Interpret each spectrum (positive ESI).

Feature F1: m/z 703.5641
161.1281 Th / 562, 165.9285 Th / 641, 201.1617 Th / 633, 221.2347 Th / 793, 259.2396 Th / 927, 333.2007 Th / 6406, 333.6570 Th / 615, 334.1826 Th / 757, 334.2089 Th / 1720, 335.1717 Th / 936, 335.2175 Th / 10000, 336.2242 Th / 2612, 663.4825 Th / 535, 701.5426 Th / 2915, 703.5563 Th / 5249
A weak lead: CE 18:2;O2, C45H76O4, [M+Na]+. It comes off at 12.0 min.
Annotated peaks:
- 333.2007: C18H30NaO4+
- 335.2175: C18H32NaO4+
- 703.5563: precursor

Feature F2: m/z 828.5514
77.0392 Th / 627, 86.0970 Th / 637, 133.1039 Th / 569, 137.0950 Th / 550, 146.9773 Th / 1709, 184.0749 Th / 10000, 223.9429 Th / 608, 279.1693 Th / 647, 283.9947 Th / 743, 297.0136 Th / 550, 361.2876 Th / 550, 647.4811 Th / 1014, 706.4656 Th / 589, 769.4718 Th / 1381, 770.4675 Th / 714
Likely the lipid PC 40:8;O (C48H80NO9P, [M+H-H2O]+). It comes off at 9.9 min.
Annotated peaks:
- 77.0392: C6H5+
- 86.0970: C5H12N+
- 137.0950: C9H13O+
- 279.1693: C13H28O4P+
- 283.9947: C10H7NO7P+
- 297.0136: C12H10O7P+
- 769.4718: C45H70O8P+ loss of C3H9N
- 770.4675: C44H69NO8P+ loss of C4H10

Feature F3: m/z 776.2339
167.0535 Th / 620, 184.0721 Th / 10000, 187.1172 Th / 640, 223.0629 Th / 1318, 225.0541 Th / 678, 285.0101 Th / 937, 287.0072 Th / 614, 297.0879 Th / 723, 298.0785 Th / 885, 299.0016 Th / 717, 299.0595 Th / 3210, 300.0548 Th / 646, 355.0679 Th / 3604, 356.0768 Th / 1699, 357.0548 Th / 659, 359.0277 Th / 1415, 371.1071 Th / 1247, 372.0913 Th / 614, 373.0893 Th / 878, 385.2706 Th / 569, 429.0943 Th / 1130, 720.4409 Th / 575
Reads as siloxane background ion. It comes off at 10.2 min.

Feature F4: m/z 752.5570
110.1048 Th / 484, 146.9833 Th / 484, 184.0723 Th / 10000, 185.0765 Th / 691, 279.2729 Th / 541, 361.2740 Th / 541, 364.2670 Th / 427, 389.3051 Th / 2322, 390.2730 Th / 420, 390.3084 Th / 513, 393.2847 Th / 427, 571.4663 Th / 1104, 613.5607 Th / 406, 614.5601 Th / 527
A weak lead: PE O-38:5, C43H78NO7P, [M+H]+. It comes off at 9.6 min.
Annotated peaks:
- 146.9833: C4H4O4P+
- 361.2740: C23H37O3+
- 389.3051: C25H41O3+
- 390.2730: C20H41NO4P+

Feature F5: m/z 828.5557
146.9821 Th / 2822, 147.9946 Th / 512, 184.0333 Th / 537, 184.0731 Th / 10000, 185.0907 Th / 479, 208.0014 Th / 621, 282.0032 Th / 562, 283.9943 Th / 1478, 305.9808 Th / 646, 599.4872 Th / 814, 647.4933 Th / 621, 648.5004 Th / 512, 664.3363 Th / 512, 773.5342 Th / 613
Likely the lipid PC 40:9 (C48H78NO8P, [M+H]+). It comes off at 9.7 min.
Annotated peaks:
- 283.9943: C10H7NO7P+
- 648.5004: C42H66NO4+

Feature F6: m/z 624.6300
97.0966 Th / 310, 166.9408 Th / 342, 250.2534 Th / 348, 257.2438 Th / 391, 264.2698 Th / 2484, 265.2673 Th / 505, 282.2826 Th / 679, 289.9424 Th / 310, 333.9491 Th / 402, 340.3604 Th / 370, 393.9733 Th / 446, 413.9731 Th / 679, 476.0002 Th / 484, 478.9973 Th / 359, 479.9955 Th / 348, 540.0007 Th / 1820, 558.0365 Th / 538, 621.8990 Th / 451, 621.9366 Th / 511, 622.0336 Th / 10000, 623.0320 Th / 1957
Tentative composition C40H82NO3+. Much of the strong signal is not assigned to this ion. It comes off at 10.4 min.

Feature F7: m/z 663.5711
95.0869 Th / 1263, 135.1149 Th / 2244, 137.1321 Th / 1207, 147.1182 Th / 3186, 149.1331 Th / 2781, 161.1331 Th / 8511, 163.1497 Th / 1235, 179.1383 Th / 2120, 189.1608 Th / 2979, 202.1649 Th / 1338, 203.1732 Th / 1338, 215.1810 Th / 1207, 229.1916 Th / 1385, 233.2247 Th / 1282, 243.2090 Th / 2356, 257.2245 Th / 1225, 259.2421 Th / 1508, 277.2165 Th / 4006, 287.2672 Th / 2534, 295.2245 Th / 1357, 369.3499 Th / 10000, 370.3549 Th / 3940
Ion C45H75O3+, likely [M+H]+ of C45H74O3; structure open. It comes off at 10.0 min.
Annotated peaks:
- 137.1321: C10H17+
- 149.1331: C11H17+
- 161.1331: C12H17+
- 233.2247: C17H29+
- 243.2090: C18H27+
- 257.2245: C19H29+
- 259.2421: C19H31+
- 277.2165: C18H29O2+
- 295.2245: C18H31O3+
- 369.3499: C27H45+

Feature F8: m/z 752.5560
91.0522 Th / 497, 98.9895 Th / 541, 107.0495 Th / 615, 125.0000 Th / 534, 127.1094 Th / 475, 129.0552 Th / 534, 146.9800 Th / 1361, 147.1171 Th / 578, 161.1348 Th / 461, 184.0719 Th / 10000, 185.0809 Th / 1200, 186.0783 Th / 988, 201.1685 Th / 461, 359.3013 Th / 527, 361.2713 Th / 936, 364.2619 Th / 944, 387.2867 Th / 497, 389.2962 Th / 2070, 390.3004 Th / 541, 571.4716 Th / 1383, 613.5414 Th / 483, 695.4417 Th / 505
Ion C43H79NO7P+, likely [M+H]+ of C43H78NO7P; structure open. Class: Glycerophospholipids. It comes off at 9.6 min.
Annotated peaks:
- 107.0495: C7H7O+
- 125.0000: C2H6O4P+
- 129.0552: C6H9O3+
- 147.1171: C11H15+
- 185.0809: C9H13O4+
- 361.2713: C23H37O3+
- 387.2867: C25H39O3+
- 571.4716: C37H63O4+

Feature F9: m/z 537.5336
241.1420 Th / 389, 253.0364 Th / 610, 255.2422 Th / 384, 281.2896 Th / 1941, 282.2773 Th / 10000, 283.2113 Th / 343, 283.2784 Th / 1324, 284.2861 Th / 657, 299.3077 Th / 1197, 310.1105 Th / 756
[M+H]+ of C34H68N2O2; a weak lead is N-[2-(hexadecanoylamino)ethyl]hexadecanamide, CCCCCCCCCCCCCCCC(=O)NCCNC(=O)CCCCCCCCCCCCCCC or something close to it. This scan alone may not settle the call. It comes off at 10.0 min.
Annotated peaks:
- 282.2773: C18H36NO+
Structure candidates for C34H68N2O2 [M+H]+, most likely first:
- N-[2-(hexadecanoylamino)ethyl]hexadecanamide, CCCCCCCCCCCCCCCC(=O)NCCNC(=O)CCCCCCCCCCCCCCC, p=62%
- something else, p=38%

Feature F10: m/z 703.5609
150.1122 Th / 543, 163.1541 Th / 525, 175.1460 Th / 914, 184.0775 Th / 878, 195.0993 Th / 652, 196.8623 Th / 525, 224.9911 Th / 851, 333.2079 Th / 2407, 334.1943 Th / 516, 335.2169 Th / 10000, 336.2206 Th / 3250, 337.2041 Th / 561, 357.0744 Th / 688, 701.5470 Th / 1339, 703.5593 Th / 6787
A weak lead: CE 18:2;O2, C45H76O4, [M+Na]+. It comes off at 12.1 min.
Annotated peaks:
- 195.0993: C9H16NaO3+
- 333.2079: C20H29O4+
- 335.2169: C18H32NaO4+
- 703.5593: precursor

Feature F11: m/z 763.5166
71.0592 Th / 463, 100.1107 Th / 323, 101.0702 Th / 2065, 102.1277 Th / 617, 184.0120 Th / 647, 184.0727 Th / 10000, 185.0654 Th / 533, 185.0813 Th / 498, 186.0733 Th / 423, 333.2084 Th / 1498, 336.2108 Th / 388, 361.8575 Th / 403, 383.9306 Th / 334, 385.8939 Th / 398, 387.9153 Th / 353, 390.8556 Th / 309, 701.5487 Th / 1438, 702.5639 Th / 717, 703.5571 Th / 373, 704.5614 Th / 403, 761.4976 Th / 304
Fragments with one fitting formula: 102.1277 C6H16N+, 101.0702 C4H9N2O+. It comes off at 11.8 min.

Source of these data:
Acquired on: maXis
Study design: Blood samples from antibiotic-treated mice were profiled by mass spectrometry.
Run details: method: maXis qTOF; run type: blank
Data set: Antibiotic Mice blood 2.11.19
